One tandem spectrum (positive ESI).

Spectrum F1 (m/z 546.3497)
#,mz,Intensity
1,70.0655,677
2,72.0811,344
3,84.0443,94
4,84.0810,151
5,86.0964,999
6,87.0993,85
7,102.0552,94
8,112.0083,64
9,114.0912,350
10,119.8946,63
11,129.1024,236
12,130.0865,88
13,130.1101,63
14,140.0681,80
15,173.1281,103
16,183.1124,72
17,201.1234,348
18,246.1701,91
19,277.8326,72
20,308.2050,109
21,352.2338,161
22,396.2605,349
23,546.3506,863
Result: Low-mass fragments fit 102.0552 C4H8NO2+, 86.0964 C5H12N+, 84.0810 C5H10N+, 84.0443 C4H6NO+, 72.0811 C4H10N+, 70.0655 C4H8N+. Possible markers: 86.0964 (leucine or isoleucine immonium), 84.0810 (lysine or pipecolate immonium), 70.0655 (proline immonium). tR 1.9 min.

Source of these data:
Organism: Mus musculus
MS platform: Q Exactive
Study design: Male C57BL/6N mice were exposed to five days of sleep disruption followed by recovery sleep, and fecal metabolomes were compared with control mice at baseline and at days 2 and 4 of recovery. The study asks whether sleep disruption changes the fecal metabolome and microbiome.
Material: feces
Method: C18 UHPLC, Q Exactive, positive mode
Strain: C57BL/6N
Dataset: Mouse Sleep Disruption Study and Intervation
